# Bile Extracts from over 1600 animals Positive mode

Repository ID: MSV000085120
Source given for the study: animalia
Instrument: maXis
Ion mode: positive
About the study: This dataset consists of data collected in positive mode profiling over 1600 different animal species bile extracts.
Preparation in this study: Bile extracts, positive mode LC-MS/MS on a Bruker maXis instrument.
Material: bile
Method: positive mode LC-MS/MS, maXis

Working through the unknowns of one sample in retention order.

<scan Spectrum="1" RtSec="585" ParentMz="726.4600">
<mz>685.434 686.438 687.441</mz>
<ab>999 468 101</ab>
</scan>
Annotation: Ion formula probably C32H74NO12P2+. This ion alone may not settle the call.

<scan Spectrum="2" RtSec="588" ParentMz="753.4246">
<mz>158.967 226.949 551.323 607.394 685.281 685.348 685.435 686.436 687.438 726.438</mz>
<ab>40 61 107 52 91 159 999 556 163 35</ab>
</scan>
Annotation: Unknown.

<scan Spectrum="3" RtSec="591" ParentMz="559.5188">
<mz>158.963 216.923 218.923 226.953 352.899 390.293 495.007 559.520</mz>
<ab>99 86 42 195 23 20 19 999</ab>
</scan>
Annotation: Likely inorganic or metal-containing ion. (p = 0.80)

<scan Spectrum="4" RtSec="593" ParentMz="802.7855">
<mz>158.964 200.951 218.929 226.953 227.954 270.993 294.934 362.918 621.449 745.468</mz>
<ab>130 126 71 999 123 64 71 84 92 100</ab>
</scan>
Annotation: Likely salt cluster ion: C9H13O20Cl2Na11K+. (p = 0.68)

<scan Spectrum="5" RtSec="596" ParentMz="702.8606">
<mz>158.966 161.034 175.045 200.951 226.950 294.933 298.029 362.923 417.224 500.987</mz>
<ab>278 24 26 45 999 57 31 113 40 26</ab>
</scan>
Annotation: Likely salt cluster ion: C7H14O21P2Na9+. A better scan would help confirm this. (p = 0.80)

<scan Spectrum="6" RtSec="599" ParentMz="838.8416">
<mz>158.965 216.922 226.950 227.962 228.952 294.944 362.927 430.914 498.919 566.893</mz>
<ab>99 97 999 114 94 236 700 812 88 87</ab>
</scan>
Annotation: Likely salt cluster ion: C12H8O20F6Na11+. (p = 0.89)

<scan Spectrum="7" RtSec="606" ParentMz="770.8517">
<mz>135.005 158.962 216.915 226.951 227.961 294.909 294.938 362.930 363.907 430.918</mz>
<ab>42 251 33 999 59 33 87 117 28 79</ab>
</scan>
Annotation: Likely salt cluster ion: C11H7O18F6Na10+. (p = 0.90)

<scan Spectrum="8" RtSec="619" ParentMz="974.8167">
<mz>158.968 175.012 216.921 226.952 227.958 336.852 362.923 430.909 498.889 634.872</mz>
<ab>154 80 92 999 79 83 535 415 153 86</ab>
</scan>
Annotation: Ion formula probably C63H108NO6+. A better scan would help confirm this. Some main peaks are unassigned, so the spectrum may be mixed.

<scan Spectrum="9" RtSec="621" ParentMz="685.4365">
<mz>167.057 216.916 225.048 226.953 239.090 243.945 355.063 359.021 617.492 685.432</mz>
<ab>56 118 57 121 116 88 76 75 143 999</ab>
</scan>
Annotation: Likely siloxane background ion. A better scan would help confirm this. (p = 0.93)

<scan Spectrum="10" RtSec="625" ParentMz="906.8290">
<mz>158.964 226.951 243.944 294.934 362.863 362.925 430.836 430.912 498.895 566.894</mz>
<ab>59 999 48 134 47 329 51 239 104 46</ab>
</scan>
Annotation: Likely salt cluster ion: C13H13O26Na14+. (p = 0.90)

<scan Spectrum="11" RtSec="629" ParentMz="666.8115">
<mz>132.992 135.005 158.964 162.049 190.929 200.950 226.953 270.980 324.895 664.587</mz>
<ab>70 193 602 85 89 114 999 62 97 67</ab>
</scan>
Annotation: Likely inorganic or metal-containing ion. (p = 0.80)

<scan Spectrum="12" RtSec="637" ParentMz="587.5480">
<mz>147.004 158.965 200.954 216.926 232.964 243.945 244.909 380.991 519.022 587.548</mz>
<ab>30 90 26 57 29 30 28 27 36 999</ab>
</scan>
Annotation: Likely inorganic or metal-containing ion. A better scan would help confirm this. (p = 0.78)

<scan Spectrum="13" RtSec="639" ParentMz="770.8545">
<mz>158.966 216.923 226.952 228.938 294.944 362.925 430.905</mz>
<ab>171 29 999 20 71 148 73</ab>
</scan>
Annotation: Likely salt cluster ion: C11H7O18F6Na10+. A better scan would help confirm this. (p = 0.88)

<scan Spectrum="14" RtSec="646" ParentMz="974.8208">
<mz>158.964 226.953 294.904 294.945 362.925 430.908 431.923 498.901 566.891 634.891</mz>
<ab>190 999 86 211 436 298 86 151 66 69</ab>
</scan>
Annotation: Ion formula probably C63H108NO6+. A better scan would help confirm this. Some main peaks are unassigned, so the spectrum may be mixed.

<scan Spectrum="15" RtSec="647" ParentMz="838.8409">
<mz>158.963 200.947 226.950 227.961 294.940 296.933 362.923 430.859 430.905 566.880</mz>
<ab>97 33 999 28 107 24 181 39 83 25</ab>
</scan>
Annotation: Likely salt cluster ion: C12H8O20F6Na11+. (p = 0.89)

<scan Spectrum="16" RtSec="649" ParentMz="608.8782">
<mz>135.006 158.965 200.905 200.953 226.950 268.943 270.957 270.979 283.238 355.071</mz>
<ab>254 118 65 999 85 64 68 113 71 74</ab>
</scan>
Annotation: Likely inorganic or metal-containing ion. (p = 0.80)

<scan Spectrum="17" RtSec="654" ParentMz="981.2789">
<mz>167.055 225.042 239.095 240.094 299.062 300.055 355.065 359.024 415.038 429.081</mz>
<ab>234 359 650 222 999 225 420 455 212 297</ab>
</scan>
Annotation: Likely siloxane background ion. (p = 0.95)

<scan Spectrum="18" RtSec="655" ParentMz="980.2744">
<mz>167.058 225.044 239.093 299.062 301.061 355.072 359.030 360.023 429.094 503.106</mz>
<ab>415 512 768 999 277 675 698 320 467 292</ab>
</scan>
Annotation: Likely siloxane background ion. (p = 0.95)

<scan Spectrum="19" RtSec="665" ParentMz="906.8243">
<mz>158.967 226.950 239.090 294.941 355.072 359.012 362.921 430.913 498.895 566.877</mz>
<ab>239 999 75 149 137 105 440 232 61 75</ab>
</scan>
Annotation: Likely salt cluster ion: C13H13O26Na14+. A better scan would help confirm this. (p = 0.88)

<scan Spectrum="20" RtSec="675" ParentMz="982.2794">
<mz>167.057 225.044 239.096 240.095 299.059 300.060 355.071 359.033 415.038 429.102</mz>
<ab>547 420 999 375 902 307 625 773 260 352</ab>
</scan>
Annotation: Likely siloxane background ion. A better scan would help confirm this. (p = 0.93)

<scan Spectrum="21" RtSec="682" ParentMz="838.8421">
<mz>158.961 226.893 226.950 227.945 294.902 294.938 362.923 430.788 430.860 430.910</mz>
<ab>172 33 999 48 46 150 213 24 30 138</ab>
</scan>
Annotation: Likely salt cluster ion: C12H8O20F6Na11+. (p = 0.89)

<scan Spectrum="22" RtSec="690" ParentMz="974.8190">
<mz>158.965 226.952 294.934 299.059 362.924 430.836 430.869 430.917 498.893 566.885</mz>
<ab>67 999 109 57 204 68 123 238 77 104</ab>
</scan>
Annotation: Ion formula probably C63H108NO6+. A better scan would help confirm this. Some main peaks are unassigned, so the spectrum may be mixed.

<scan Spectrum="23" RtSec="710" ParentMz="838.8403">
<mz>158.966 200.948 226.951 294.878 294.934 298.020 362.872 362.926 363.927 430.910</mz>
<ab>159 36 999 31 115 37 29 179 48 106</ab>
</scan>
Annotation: Likely salt cluster ion: C12H8O20F6Na11+. (p = 0.89)

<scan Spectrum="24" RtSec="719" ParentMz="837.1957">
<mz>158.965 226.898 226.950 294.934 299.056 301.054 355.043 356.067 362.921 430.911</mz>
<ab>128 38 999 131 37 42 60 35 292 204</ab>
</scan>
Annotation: Likely siloxane background ion. A better scan would help confirm this. (p = 0.93)

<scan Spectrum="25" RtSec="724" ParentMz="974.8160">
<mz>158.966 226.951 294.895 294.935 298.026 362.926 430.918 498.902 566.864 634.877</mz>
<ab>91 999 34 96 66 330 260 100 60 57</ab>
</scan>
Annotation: Likely salt cluster ion: C14H10O24F6Na13+. (p = 0.88)

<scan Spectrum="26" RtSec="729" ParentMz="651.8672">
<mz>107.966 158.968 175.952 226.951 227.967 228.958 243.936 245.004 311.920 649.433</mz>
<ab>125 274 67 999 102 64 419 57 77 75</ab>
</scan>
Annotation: Likely inorganic or metal-containing ion. (p = 0.80)

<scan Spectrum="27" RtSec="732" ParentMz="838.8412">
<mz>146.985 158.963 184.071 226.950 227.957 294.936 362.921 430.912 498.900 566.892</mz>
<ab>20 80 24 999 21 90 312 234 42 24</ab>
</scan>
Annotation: Likely salt cluster ion: C12H8O20F6Na11+. (p = 0.89)

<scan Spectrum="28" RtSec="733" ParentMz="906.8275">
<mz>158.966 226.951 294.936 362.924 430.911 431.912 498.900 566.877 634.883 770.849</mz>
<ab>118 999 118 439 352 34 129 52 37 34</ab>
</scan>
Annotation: Likely salt cluster ion: C13H13O26Na14+. (p = 0.90)

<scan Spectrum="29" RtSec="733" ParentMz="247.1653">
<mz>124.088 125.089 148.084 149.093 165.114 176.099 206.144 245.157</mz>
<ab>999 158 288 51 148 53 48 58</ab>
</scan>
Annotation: Ion formula probably C12H19N6+. A better scan would help confirm this. (p = 0.90).
Annotated peaks: 124.088 = C6H10N3+ | 165.114 = C8H13N4+ (loss of C4H6N2)

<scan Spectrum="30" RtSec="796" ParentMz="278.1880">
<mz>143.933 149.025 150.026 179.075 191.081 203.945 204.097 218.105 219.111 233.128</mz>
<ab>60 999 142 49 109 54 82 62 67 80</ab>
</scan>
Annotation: Composition C20H24N+; not identified further.
